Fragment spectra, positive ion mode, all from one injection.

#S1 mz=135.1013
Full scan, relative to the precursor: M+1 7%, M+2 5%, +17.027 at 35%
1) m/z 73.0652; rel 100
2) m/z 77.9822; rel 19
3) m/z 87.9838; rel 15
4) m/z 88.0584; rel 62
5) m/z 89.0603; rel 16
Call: Ion C6H15O3+, likely [M+H]+ of C6H14O3; structure open. Retention time: 15.5 min. CE 35.

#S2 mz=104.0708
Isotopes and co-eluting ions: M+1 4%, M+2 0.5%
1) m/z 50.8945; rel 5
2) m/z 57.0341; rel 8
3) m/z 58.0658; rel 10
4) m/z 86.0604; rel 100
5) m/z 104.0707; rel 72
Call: Mass differences fit H2O to 86.0604, CH2O2 to 58.0658. Main product ions: 86.0604 C4H8NO+, 58.0658 C3H8N+. [M+H]+ of C4H9NO2; best candidate, uncertain: 3-aminoisobutanoic acid, CC(CN)C(=O)O. (p = 0.62). Retention time: 15.5 min. CE 35.
Candidates for C4H9NO2 [M+H]+, with the chance of each: 3-aminoisobutanoic acid, CC(CN)C(=O)O (0.62) | none of these (0.38)

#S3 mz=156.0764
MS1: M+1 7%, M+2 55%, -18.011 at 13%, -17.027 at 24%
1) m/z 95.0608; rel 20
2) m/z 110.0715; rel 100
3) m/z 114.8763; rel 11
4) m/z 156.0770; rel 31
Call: Mass differences fit CH2O2 to 110.0715. Main product ions: 110.0715 C5H8N3+, 95.0608 C5H7N2+. Ion C6H10N3O2+, likely [M+H]+ of C6H9N3O2; structure open. (p = 0.73). Retention time: 15.5 min. CE 35.
Candidates for C6H9N3O2 [M+H]+, with the chance of each: histidine, NC(Cc1c[nH]cn1)C(=O)O (0.32) | 3-Imidazolyl-alanine, NC(Cc1ncc[nH]1)C(=O)O (0.09) | Cc1ncc(N)n1CC(=O)O (in silico) (0.04) | none of these (0.55)

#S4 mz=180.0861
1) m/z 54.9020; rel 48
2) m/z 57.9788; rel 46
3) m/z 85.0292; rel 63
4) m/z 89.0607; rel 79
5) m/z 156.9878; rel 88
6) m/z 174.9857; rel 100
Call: Tentative composition C6H14NO5+. A better scan would help confirm this. Much of the strong signal is not assigned to this ion. The spectrum may be mixed. Retention time: 15.5 min. CE 35.

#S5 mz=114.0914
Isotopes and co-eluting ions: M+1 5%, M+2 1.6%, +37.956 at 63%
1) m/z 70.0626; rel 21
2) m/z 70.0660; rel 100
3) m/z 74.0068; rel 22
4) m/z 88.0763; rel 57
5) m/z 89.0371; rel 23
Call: Assigned ions: 88.0763 C4H10NO+, 70.0660 C4H8N+. The ion is C6H12NO+. (p = 0.94). Retention time: 15.6 min. CE 35.
Candidates for C6H13NO2 [M+H-H2O]+, with the chance of each: 4-(2-Hydroxyethyl)morpholine, OCCN1CCOCC1 (0.26) | none of these (0.74)

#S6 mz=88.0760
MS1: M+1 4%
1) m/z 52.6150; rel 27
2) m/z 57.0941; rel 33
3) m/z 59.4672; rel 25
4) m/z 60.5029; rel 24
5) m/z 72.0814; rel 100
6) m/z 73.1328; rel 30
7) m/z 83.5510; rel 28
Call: The ion is C4H10NO+. A better scan would help confirm this. Much of the strong signal is not assigned to this ion. Retention time: 15.6 min. CE 35.

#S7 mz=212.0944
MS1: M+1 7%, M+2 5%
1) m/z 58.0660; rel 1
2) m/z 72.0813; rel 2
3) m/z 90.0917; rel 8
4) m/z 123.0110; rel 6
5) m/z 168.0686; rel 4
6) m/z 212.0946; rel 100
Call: Assigned ions: 168.0686 C5H14NO3S+, 123.0110 C3H7O3S+, 90.0917 C4H12NO+, 72.0813 C4H10N+, 58.0660 C3H8N+. The ion is C7H18NO4S+. Likely class: Organic sulfonic acids and derivatives. (p = 1.00). Retention time: 15.6 min. CE 35.
Candidates for C7H17NO4S [M+H]+, with the chance of each: C[N+](C)(CCO)CCCS(=O)(=O)[O-] (0.30) | none of these (0.70)

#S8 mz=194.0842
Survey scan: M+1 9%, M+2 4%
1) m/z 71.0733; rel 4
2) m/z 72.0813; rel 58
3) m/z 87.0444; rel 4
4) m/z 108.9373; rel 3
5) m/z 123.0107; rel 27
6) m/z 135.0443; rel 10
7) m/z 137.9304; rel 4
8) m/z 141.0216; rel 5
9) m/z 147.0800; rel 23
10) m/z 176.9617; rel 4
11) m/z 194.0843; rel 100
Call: Assigned ions: 123.0107 C3H7O3S+, 72.0813 C4H10N+. Tentative composition C7H16NO3S+. (p = 0.77). Retention time: 15.6 min. CE 35.

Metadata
Organism: Mus musculus
Acquired on: Thermo Q Exactive Orbitrap
Preparation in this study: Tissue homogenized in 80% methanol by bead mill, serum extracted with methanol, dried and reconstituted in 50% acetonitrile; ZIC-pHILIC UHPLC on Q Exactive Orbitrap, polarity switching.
Run details: time: embryonic day 18; treatment: 13C-glucose infusion of dam for 3 hours; material: maternal serum; health: diabetic pregnancy (hyperglycemic); genotype: Akita diabetic dam
Title: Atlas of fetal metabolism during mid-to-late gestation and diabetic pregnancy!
